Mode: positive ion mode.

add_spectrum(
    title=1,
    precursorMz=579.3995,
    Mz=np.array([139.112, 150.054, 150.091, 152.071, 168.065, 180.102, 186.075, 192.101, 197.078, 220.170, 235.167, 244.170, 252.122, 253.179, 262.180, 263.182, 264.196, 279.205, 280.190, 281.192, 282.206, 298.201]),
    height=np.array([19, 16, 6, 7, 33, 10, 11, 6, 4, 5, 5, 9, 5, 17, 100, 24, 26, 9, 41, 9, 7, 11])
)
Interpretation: Small ions: 168.065 C8H10NO3+, 150.091 C9H12NO+, 139.112 C9H15O+. It comes off at 6.2 min.

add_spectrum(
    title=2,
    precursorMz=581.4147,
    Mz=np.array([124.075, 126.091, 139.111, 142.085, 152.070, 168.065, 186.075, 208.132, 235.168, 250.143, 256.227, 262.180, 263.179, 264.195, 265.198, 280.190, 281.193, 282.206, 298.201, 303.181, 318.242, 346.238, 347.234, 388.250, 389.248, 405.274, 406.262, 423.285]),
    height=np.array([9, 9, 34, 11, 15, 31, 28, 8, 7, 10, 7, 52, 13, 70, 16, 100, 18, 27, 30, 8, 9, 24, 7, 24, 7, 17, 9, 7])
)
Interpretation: Small ions: 152.070 C8H10NO2+, 139.111 C9H15O+, 126.091 C7H12NO+, 124.075 C7H10NO+. It comes off at 5.7 min.

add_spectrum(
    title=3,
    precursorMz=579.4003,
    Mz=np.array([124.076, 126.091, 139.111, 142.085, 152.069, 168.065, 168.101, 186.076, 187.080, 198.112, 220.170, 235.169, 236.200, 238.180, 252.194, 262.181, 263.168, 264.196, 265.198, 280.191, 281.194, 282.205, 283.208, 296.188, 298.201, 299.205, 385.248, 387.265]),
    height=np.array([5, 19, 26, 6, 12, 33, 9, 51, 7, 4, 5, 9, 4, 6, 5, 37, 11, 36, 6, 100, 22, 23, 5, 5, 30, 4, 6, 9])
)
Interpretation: Small ions: 168.065 C8H10NO3+, 126.091 C7H12NO+. It comes off at 5.6 min.

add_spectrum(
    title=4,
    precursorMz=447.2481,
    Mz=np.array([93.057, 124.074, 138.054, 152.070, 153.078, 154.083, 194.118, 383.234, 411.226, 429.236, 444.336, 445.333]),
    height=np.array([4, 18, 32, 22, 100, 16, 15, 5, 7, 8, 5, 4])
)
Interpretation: Small ions: 152.070 C8H10NO2+, 138.054 C7H8NO2+. It comes off at 5.6 min.

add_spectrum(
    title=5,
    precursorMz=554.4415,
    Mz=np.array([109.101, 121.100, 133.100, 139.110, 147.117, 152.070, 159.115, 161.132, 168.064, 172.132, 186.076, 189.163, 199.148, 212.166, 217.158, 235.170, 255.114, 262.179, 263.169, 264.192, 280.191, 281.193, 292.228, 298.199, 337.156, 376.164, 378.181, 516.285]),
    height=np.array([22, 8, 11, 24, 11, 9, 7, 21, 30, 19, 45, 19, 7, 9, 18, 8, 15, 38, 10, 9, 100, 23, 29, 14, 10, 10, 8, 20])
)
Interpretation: Small ions: 161.132 C12H17+, 152.070 C8H10NO2+, 147.117 C11H15+, 133.100 C10H13+, 121.100 C9H13+, 109.101 C8H13+. It comes off at 5.2 min.

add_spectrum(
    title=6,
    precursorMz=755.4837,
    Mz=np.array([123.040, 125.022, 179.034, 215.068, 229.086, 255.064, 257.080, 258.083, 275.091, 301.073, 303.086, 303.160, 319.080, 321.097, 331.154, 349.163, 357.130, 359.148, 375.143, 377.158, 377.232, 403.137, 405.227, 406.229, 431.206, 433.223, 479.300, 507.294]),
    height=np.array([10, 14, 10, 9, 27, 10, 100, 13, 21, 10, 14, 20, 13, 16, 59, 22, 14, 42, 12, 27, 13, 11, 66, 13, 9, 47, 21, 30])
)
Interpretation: Ranked ion formulas (unconfirmed): C43H67N2O9+ (score 0.10, explains 100%). It comes off at 7.0 min.

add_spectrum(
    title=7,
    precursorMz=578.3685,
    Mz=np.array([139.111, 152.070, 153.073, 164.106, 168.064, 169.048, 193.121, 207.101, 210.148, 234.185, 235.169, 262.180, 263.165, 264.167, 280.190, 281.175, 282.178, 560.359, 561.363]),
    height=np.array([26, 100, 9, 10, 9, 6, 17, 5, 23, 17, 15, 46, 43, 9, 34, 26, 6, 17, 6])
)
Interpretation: Small ions: 152.070 C8H10NO2+, 139.111 C9H15O+. It comes off at 6.6 min.

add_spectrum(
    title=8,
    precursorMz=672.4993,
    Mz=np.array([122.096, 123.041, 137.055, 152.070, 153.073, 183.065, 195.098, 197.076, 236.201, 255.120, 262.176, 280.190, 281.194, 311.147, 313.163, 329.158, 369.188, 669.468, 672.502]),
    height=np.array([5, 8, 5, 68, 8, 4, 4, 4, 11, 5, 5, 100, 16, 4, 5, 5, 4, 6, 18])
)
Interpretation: Small ions: 152.070 C8H10NO2+, 122.096 C8H12N+. It comes off at 7.5 min.

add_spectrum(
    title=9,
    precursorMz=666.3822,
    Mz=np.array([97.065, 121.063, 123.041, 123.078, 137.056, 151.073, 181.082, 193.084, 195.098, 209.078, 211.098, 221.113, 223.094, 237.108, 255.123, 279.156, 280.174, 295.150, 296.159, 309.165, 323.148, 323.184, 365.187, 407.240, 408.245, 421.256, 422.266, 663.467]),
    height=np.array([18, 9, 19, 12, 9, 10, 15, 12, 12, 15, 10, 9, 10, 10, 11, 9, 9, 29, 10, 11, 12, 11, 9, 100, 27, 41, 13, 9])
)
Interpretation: Small ions: 97.065 C6H9O+. It comes off at 6.1 min.

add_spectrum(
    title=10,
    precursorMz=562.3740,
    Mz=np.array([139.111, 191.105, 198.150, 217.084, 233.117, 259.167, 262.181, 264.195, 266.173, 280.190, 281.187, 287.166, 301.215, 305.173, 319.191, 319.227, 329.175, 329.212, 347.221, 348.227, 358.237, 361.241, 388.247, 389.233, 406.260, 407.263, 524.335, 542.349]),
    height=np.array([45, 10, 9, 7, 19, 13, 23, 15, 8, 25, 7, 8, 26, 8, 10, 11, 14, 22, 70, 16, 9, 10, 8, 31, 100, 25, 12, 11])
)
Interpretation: Unassigned. It comes off at 5.4 min.

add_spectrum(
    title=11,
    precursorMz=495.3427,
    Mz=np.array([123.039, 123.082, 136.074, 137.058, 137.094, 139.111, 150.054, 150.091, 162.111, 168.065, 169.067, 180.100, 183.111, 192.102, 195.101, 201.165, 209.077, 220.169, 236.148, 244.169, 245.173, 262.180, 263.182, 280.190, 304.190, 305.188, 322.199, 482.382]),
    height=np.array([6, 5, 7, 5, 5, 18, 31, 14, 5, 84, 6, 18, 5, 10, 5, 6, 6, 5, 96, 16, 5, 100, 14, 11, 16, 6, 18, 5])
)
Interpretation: Small ions: 168.065 C8H10NO3+, 150.091 C9H12NO+. It comes off at 5.3 min.

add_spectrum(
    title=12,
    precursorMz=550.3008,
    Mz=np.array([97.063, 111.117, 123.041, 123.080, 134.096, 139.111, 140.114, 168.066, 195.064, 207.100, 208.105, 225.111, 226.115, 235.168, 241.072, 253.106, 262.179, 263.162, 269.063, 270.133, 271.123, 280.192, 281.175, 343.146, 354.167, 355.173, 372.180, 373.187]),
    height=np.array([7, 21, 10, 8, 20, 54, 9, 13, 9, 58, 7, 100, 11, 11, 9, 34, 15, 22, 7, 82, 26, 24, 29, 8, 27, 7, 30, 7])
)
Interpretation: Small ions: 139.111 C9H15O+, 134.096 C9H12N+, 111.117 C8H15+. It comes off at 5.4 min.

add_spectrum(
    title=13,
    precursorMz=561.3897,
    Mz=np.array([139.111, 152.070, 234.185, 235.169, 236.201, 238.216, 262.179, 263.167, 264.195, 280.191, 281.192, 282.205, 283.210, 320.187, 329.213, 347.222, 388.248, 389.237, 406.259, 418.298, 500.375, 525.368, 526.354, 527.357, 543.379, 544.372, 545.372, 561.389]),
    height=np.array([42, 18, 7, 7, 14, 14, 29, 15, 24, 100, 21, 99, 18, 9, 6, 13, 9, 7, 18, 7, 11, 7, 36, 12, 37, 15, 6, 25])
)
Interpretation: Small ions: 152.070 C8H10NO2+, 139.111 C9H15O+. It comes off at 6.1 min.

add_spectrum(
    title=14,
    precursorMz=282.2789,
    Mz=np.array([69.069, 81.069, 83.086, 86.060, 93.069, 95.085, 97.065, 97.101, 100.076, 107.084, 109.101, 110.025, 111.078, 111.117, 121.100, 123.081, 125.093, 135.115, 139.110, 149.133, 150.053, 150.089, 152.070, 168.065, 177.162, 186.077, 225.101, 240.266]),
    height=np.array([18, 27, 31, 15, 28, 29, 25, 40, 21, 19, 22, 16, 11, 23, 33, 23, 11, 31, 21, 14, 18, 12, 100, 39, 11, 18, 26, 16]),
    ann=["C5H9+", "C6H9+", "C6H11+ (C12H25NO lost)", "C4H8NO+ (C14H28 lost)", "C7H9+ (C11H27NO lost)", "C7H11+ (C11H25NO lost)", "C6H9O+ (C12H27N lost)", "C7H13+ (C11H23NO lost)", "C5H10NO+ (C13H26 lost)", "", "C8H13+ (C10H23NO lost)", "", "", "C8H15+ (C10H21NO lost)", "C9H13+ (C9H23NO lost)", "", "", "C10H15+ (C8H21NO lost)", "", "", "", "", "", "", "", "", "", ""]
)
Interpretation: The ion is C18H36NO+. It comes off at 6.0 min.

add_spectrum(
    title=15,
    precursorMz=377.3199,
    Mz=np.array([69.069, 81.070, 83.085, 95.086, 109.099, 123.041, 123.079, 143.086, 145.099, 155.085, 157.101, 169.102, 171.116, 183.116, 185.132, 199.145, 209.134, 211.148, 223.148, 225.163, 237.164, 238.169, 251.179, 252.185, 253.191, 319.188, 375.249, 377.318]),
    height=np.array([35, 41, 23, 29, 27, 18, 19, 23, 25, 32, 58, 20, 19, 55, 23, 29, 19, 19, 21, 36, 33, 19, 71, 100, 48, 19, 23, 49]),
    ann=["C5H9+", "C6H9+", "C6H11+", "C7H11+", "", "", "", "", "", "C12H11+", "C12H13+", "", "C13H15+", "C14H15+ (C14H26 lost)", "C14H17+ (C14H24 lost)", "", "", "C16H19+ (C12H22 lost)", "C17H19+ (C11H22 lost)", "C17H21+ (C11H20 lost)", "", "C18H22+•", "C19H23+ (C9H18 lost)", "C19H24+•", "", "", "", "precursor"]
)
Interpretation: Ion formula probably C28H41+. It comes off at 8.2 min.
Chance of each structure: CC(C)C(C)C=CC(C)C1CC=C2C3=C(CCC21C)C1(C)CCC(O)CC1=CC3 as [M+H-H2O]+ (0.08); CC(C)C(C)C=CC(C)C1CCC2C3=CC=C4C=CCCC4(C)C3=CCC21C as [M+H]+ (0.07); other (0.85)

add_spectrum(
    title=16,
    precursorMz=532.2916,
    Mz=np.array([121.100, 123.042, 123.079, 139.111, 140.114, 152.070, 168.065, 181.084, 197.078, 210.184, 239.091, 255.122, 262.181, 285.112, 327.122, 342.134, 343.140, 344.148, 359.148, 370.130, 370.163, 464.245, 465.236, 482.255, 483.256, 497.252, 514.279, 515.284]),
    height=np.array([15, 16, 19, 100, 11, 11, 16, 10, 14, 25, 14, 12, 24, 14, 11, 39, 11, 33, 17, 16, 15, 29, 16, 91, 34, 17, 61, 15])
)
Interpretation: Precursor loses H2O to 514.279, H2O + NH3 to 497.252. Small ions: 168.065 C8H10NO3+, 152.070 C8H10NO2+, 121.100 C9H13+. It comes off at 5.8 min.

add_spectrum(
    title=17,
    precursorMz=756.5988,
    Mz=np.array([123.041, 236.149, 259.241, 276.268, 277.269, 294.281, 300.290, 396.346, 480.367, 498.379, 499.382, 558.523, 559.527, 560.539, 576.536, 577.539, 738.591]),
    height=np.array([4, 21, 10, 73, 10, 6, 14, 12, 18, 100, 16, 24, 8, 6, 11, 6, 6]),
    ann=["", "C10H22NO5+", "C19H31+", "C19H34N+", "", "", "", "C24H46NO3+", "C28H50NO5+", "", "", "C37H68NO2+ (C6H14O7 lost)", "", "C37H70NO2+ (C6H12O7 lost)", "", "", ""]
)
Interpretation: The ion is C43H82NO9+. A better scan would help confirm this. It comes off at 7.6 min.

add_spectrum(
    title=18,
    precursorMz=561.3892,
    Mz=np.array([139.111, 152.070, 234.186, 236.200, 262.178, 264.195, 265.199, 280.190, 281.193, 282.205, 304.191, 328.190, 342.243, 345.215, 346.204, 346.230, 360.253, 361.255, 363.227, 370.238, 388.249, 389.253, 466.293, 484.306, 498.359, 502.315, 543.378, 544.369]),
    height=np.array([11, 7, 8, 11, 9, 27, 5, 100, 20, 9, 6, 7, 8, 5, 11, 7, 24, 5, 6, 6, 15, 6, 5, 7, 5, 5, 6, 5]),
    ann=["C9H15O+", "C8H10NO2+", "", "C15H26NO+", "C16H24NO2+", "C16H26NO2+", "", "C16H26NO3+", "", "C16H28NO3+", "", "C20H26NO3+", "C22H32NO2+", "C20H29N2O3+", "", "", "C22H34NO3+", "", "C20H31N2O4+ (C12H22O2 lost)", "", "", "", "C29H40NO4+ (C3H13NO2 lost)", "", "", "C29H44NO6+ (C3H9N lost)", "C32H51N2O5+ (H2O lost)", ""]
)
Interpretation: Ion formula probably C32H53N2O6+. It comes off at 5.2 min.

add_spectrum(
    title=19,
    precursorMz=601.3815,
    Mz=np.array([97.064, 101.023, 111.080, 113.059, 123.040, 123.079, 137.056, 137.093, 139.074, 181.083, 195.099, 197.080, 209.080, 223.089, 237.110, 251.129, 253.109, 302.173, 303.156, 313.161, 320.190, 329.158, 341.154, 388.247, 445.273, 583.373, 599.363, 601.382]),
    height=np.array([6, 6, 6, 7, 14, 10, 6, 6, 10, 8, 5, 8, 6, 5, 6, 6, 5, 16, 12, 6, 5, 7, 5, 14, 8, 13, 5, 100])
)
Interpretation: Small ions: 111.080 C7H11O+, 101.023 C4H5O3+, 97.064 C6H9O+. It comes off at 5.7 min.

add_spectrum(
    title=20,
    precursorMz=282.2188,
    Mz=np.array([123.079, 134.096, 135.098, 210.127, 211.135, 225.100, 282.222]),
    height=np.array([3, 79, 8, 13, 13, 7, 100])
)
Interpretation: Ranked ion formulas (unconfirmed): C13H33NO3P+ (score 0.14, explains 38%). Small ions: 134.096 C9H12N+. It comes off at 6.2 min.

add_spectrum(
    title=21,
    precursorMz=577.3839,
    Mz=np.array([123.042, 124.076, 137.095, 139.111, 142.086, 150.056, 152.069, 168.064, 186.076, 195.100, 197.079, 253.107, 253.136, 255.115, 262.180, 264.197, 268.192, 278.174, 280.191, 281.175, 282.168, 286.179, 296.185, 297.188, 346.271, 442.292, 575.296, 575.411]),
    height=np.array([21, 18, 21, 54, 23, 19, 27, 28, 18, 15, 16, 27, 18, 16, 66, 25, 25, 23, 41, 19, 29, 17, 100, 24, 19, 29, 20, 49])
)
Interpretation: Small ions: 142.086 C7H12NO2+. It comes off at 5.5 min.

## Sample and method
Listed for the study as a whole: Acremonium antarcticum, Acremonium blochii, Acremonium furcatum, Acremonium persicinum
Acquired on: impact HD
Preparation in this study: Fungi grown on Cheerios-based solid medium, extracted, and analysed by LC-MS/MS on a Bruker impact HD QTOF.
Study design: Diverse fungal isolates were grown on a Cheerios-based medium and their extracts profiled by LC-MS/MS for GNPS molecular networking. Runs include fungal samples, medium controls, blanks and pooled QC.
Medium: Cheerios-based medium
Material: fungal culture extract
Dataset: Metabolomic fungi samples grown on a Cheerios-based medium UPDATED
